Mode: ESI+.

dict(Title=1, PrecMz=367.2084, m_z=[105.0726, 135.0817, 147.0396, 159.1090, 165.0381, 169.0852, 170.0998, 175.0270, 191.1056, 195.0978, 202.0669, 205.1232, 207.1001, 208.1008, 217.1181, 221.1114, 222.1174, 224.1288, 229.0777, 233.1140, 235.1363, 242.1411, 255.0924, 262.1343, 279.1186, 284.0901, 296.0707, 333.1990], I=[4, 5, 3, 2, 3, 2, 4, 2, 4, 2, 2, 5, 100, 11, 4, 10, 2, 5, 4, 4, 3, 7, 2, 2, 7, 2, 3, 12], assignment=["", "C9H11O+", "", "", "", "", "", "", "", "", "", "", "C10H16NaO3+", "", "", "", "", "", "", "", "", "", "", "", "", "", "", ""])
Result: Tentatively the lipid FA 18:2;O4 (C18H32O6, [M+Na]+). This scan alone may not settle the call. Eluted at 5.3 min.

dict(Title=2, PrecMz=426.2844, m_z=[98.0591, 109.0307, 109.1036, 123.1190, 126.0565, 127.0417, 127.0625, 133.0625, 138.0553, 139.0564, 144.0667, 145.0990, 147.0805, 149.1317, 157.0880, 159.1234, 168.0651, 186.0741, 187.0829, 204.0900, 205.0890, 219.1438, 231.0317, 297.1809, 333.1790, 342.0547, 351.1824, 391.3030], I=[6, 5, 5, 5, 35, 6, 6, 3, 100, 9, 36, 4, 3, 4, 2, 3, 18, 14, 5, 8, 4, 2, 2, 2, 2, 2, 3, 3], assignment=["", "", "", "", "C6H8NO2+", "", "", "", "C7H8NO2+", "", "C6H10NO3+", "", "", "", "", "", "", "", "", "", "", "", "", "", "", "", "", ""])
Result: Ion C23H40NO6+, likely [M+H]+ of C23H39NO6; structure open. This scan alone may not settle the call. Eluted at 5.1 min.

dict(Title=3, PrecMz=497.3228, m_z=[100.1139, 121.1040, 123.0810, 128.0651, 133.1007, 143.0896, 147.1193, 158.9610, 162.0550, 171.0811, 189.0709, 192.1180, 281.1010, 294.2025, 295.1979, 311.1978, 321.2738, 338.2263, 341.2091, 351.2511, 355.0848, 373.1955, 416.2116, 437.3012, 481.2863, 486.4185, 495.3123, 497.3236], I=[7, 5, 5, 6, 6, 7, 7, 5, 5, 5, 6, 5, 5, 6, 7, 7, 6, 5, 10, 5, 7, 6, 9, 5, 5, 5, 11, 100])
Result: Tentative composition C29H46NaO5+. Eluted at 4.9 min.

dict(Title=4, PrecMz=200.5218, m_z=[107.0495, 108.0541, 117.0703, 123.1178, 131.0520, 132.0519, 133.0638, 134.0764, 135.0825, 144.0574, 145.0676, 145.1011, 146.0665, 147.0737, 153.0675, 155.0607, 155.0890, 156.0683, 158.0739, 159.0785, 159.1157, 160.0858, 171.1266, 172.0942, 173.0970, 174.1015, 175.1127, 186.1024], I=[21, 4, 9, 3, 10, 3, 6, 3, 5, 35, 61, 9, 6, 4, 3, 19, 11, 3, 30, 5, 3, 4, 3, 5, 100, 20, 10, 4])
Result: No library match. No confident formula. Eluted at 5.3 min.

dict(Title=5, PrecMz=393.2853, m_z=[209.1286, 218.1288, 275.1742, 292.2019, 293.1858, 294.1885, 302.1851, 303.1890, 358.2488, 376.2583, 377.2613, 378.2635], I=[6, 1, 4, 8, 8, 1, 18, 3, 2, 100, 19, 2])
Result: Composition C21H37N4O3+; not identified further. This ion alone may not settle the call. Eluted at 5.2 min.

dict(Title=6, PrecMz=345.1693, m_z=[129.0748, 143.0901, 145.0661, 147.0471, 155.0853, 157.1030, 158.1142, 161.0544, 163.0833, 177.0568, 189.0916, 197.1026, 202.1101, 203.0698, 211.1566, 217.0862, 218.0914, 219.1007, 229.0836, 235.1461, 243.1021, 253.1615, 254.1643, 271.1687, 281.1535, 299.1758, 313.1824, 345.1676], I=[3, 6, 5, 5, 5, 18, 3, 4, 3, 11, 4, 5, 3, 5, 3, 100, 6, 4, 14, 4, 16, 9, 3, 3, 5, 4, 4, 3], assignment=["", "", "C10H9O+", "", "C12H11+", "", "", "", "", "", "", "", "", "", "", "C13H13O3+", "", "", "", "", "C15H15O3+", "", "", "", "C19H21O2+ (loss of CH2O2 + H2O)", "", "", "precursor"])
Result: Composition C20H25O5+; not identified further. This scan alone may not settle the call. Eluted at 4.5 min.

dict(Title=7, PrecMz=299.2005, m_z=[105.0702, 119.0868, 128.0648, 131.0853, 133.0665, 133.1027, 140.1451, 144.0934, 145.1013, 146.1065, 147.1170, 159.1190, 169.1012, 171.1188, 173.1334, 183.1189, 195.1155, 197.1347, 209.1472, 211.1514, 235.1691, 238.1665, 253.1937, 261.1765, 269.0398, 275.1944, 284.1797, 299.1998], I=[4, 6, 4, 9, 3, 4, 13, 3, 100, 10, 5, 7, 10, 5, 3, 5, 3, 9, 6, 4, 7, 4, 6, 4, 3, 5, 13, 39], assignment=["", "C9H11+", "", "C10H11+", "", "", "", "", "C11H13+", "", "C11H15+", "", "C13H13+", "", "", "", "", "", "", "", "C15H23O2+ (loss of C5H4)", "", "", "", "", "", "C19H24O2+•", "precursor"])
Result: Ion C20H27O2+, likely [M+H]+ of C20H26O2; structure open. Eluted at 5.1 min.

dict(Title=8, PrecMz=376.2585, m_z=[124.0881, 125.0711, 126.0566, 126.0773, 135.0567, 191.1189, 202.1097, 208.1425, 209.1284, 210.1160, 218.1283, 219.1155, 260.1512, 274.1926, 275.1747, 276.1784, 292.1401, 292.2010, 293.1859, 294.1902, 295.1863, 302.1860, 303.1866, 304.1936, 343.2253, 358.2488, 359.2484, 376.2587], I=[1, 2, 3, 1, 1, 2, 1, 5, 31, 4, 10, 4, 1, 2, 13, 2, 1, 35, 23, 4, 1, 42, 5, 1, 1, 3, 1, 100], assignment=["", "C6H9N2O+", "", "", "", "", "", "", "C11H17N2O2+", "", "", "", "", "C16H24N3O+", "", "", "", "", "C16H25N2O3+ (loss of C5H9N)", "", "", "C17H24N3O2+ (loss of C4H10O)", "", "", "", "C21H32N3O2+ (loss of H2O)", "", "precursor"])
Result: Tentative composition C21H34N3O3+. This scan alone may not settle the call. Eluted at 5.2 min.
Candidates for C21H33N3O3 [M+H]+, with the chance of each: CC(C)(C)C(=O)Nc1cc(NC(=O)C(C)(C)C)cc(NC(=O)C(C)(C)C)c1 24% | not listed 76%

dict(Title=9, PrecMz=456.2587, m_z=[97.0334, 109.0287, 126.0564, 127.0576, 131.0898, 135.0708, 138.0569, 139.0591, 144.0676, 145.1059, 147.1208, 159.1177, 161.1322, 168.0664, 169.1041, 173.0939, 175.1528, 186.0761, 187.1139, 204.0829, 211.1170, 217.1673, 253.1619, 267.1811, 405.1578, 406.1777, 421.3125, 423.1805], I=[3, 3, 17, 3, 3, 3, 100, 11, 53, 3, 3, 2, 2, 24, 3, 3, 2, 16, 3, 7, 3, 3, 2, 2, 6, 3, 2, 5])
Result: Composition C23H38NO8+; not identified further. This scan alone may not settle the call. Some main peaks are unassigned, so the spectrum may be mixed. Eluted at 4.6 min.

dict(Title=10, PrecMz=552.3299, m_z=[97.0707, 104.1076, 124.9991, 170.1165, 177.0433, 181.0286, 184.0741, 185.0778, 185.1367, 197.0336, 201.0902, 202.0510, 241.1381, 242.1479, 256.0933, 258.1133, 299.1069, 299.1700, 300.0487, 312.1225, 313.1028, 326.1437, 354.1671, 424.2082, 425.2140, 464.2329, 518.3346, 552.3301], I=[1, 18, 4, 2, 2, 1, 100, 9, 2, 1, 1, 1, 2, 2, 4, 2, 2, 2, 1, 3, 1, 2, 2, 20, 7, 3, 3, 2], assignment=["", "C5H14NO+", "", "", "", "", "C5H15NO4P+", "", "", "", "", "", "", "", "", "", "", "", "", "", "", "", "", "", "", "", "", "precursor"])
Result: Tentatively the lipid LPC 18:2;O2 (C26H50NO9P, [M+H]+). Eluted at 5.0 min.

dict(Title=11, PrecMz=751.5109, m_z=[293.1839, 302.1836, 376.2581, 377.2626, 378.2598, 394.2694, 395.2684, 398.2419, 399.2405], I=[2, 1, 100, 29, 1, 10, 3, 5, 2], assignment=["", "", "C16H34N5O5+", "", "", "C16H36N5O6+", "", "C18H32N5O5+", ""])
Result: Tentative composition C42H67N6O6+. This ion alone may not settle the call. Eluted at 5.2 min.

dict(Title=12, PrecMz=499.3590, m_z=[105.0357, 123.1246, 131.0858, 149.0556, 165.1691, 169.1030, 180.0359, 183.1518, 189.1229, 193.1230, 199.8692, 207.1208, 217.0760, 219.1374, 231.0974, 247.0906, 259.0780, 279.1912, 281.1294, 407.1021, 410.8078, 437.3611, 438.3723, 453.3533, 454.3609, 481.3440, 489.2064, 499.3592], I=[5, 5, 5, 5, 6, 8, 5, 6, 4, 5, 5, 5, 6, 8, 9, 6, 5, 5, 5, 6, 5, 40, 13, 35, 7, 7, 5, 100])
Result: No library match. No confident formula. By mass alone: 131.0858 C10H11+. Eluted at 5.3 min.

dict(Title=13, PrecMz=431.1422, m_z=[95.0532, 107.0885, 121.0573, 149.1327, 162.0363, 181.0470, 209.0357, 218.0930, 226.1185, 241.0071, 242.0081, 243.0016, 256.0357, 268.0822, 269.0890, 270.0838, 282.2831, 285.1030, 286.1915, 315.0735, 337.1501, 338.1578, 339.1625, 363.0757, 369.1214, 383.1383, 384.1424, 431.1451], I=[2, 2, 2, 2, 2, 2, 18, 2, 2, 63, 5, 5, 3, 2, 3, 2, 2, 2, 2, 2, 100, 12, 4, 3, 2, 4, 5, 26], assignment=["", "", "", "", "", "", "", "", "", "", "", "", "", "", "", "", "", "", "", "", "", "C19H25NNaOS+ (loss of CH3NO2S)", "", "", "", "", "", "precursor"])
Result: Tentatively bis(methylthio)silvatin, CSC1C(=O)N(C)C(Cc2ccc(OCC=C(C)C)cc2)(SC)C(=O)N1C or a related isomer (C20H28N2O3S2, [M+Na]+). Likely class: Carboxylic acids and derivatives. Eluted at 5.6 min.
Candidates for C20H28N2O3S2 [M+Na]+, with the chance of each: bis(methylthio)silvatin, CSC1C(=O)N(C)C(Cc2ccc(OCC=C(C)C)cc2)(SC)C(=O)N1C 66% | CC=C(C)COc1ccc(CC2(SC)C(=O)N(C)C(SC)C(=O)N2C)cc1 6% | not listed 28%

dict(Title=14, PrecMz=297.1324, m_z=[95.0924, 105.0710, 111.0823, 115.0348, 121.1028, 125.0988, 133.0658, 134.0762, 137.0993, 140.0061, 140.1444, 143.0855, 145.1012, 153.0951, 157.1003, 169.0936, 174.1376, 177.1280, 178.1293, 179.0984, 195.0809, 197.1338, 198.0853, 209.1552, 210.1808, 235.1678, 242.1256, 295.1304], I=[7, 36, 8, 10, 13, 10, 100, 18, 8, 7, 10, 16, 62, 7, 17, 9, 8, 27, 8, 10, 7, 8, 7, 8, 7, 14, 7, 8], assignment=["", "C8H9+", "", "", "", "", "C9H9O+", "", "", "", "", "C11H11+", "C11H13+", "", "", "", "", "C12H17O+", "", "", "C14H11O+", "", "", "C13H21O2+ (loss of C2O4)", "", "", "", ""])
Result: Tentative composition C15H21O6+. Eluted at 5.1 min.
Candidates for C15H20O6 [M+H]+, with the chance of each: Cyclocalopin A, CC1=CCC2(C(O)C1=O)C1C(C)COC(=O)C1OC2(C)O 14% | not listed 86%

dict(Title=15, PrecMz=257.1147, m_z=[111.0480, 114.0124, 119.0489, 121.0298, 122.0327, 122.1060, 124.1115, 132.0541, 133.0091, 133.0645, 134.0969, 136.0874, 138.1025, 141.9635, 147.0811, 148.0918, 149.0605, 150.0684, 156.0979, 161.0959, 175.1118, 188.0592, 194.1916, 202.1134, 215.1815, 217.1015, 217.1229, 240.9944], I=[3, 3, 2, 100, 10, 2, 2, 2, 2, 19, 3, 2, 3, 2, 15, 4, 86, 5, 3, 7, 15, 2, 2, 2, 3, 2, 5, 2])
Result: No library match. Candidate ion formulas, none certain: C14H18NaO3+, score 0.08. Eluted at 5.3 min.

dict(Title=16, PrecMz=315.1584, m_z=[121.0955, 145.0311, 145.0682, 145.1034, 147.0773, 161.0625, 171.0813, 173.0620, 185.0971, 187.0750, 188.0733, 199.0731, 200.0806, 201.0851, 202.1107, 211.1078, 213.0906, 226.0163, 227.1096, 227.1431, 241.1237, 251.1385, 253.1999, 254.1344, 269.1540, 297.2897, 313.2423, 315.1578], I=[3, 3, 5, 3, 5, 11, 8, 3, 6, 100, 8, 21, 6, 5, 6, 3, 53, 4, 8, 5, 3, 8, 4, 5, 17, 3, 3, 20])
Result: Ion C19H23O4+, likely [M+H]+ of C19H22O4; structure open. Eluted at 4.7 min.

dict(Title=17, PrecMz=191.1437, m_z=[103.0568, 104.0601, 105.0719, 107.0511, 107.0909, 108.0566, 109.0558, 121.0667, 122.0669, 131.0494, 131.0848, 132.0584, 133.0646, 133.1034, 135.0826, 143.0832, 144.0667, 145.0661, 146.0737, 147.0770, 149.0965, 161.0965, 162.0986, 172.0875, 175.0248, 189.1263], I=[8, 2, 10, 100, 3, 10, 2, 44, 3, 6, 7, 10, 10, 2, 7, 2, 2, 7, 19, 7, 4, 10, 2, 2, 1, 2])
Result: Composition C13H19O+; not identified further. This scan alone may not settle the call. Some main peaks are unassigned, so the spectrum may be mixed. Eluted at 5.2 min.

dict(Title=18, PrecMz=331.1889, m_z=[131.0881, 133.0656, 143.0844, 145.0668, 145.1030, 157.1025, 159.0823, 160.0865, 161.0970, 163.0763, 169.1019, 171.0833, 171.1179, 173.0969, 185.0959, 197.1001, 203.1080, 204.1109, 211.1134, 215.1076, 227.1415, 229.1219, 239.1443, 252.1523, 267.1765, 285.1500, 313.1812, 314.1860], I=[7, 8, 5, 19, 7, 5, 63, 10, 6, 7, 5, 8, 5, 7, 12, 7, 100, 11, 13, 13, 5, 5, 17, 10, 22, 21, 44, 7], assignment=["", "C9H9O+", "", "", "", "C12H13+", "", "", "C11H13O+", "C10H11O2+", "C13H13+", "", "C13H15+", "C12H13O+", "C13H13O+", "", "C13H15O2+", "", "C15H15O+", "C14H15O2+", "", "", "C17H19O+ (loss of C3H8O3)", "C18H20O+•", "C19H23O+ (loss of CH2O2 + H2O)", "C18H21O3+ (loss of C2H6O)", "C20H25O3+ (loss of H2O)", ""])
Result: [M+H]+ of C20H26O4; probably 15-Hydroxy-7-oxodehydroabietic acid, CC(C)(O)c1ccc2c(c1)C(=O)CC1C(C)(C(=O)O)CCCC21C or a near isomer. Likely class: Prenol lipids. Eluted at 4.5 min.
Candidates for C20H26O4 [M+H]+, with the chance of each: 15-Hydroxy-7-oxodehydroabietic acid, CC(C)(O)c1ccc2c(c1)C(=O)CC1C(C)(C(=O)O)CCCC21C 47% | CC(CO)c1ccc2c(c1)C(=O)CC1C(C)(C(=O)O)CCCC21C (in silico) 3% | not listed 50%

dict(Title=19, PrecMz=217.1225, m_z=[105.0735, 107.0522, 119.0378, 119.0849, 120.0567, 121.0308, 132.0617, 133.0633, 134.0704, 135.0820, 143.0930, 144.0570, 145.0657, 146.0710, 147.0815, 148.0871, 149.0604, 158.0732, 159.0810, 161.0959, 171.0593, 172.0740, 173.0978, 174.0679, 175.0750, 175.1161, 203.1048, 217.1259], I=[25, 65, 7, 17, 14, 30, 14, 36, 10, 22, 11, 19, 17, 20, 100, 14, 33, 14, 11, 19, 9, 9, 20, 16, 14, 8, 9, 10], assignment=["", "", "", "", "C8H8O+•", "", "", "", "", "C9H11O+ (loss of C5H6O)", "", "C10H8O+•", "C10H9O+ (loss of C4H8O)", "", "C10H11O+ (loss of C4H6O)", "", "C9H9O2+ (loss of C5H8)", "C11H10O+•", "C11H11O+ (loss of C3H6O)", "C11H13O+ (loss of C3H4O)", "", "", "C12H13O+ (loss of C2H4O)", "C11H10O2+•", "", "", "", "precursor"])
Result: Tentative composition C14H17O2+. This scan alone may not settle the call. Eluted at 5.3 min.

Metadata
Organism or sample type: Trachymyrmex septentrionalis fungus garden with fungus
Mass spectrometer: maXis
Method: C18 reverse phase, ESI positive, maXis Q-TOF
Strain: JKS1884
Extract: dichloromethane-methanol 2:1
Material: fungus garden
Dataset: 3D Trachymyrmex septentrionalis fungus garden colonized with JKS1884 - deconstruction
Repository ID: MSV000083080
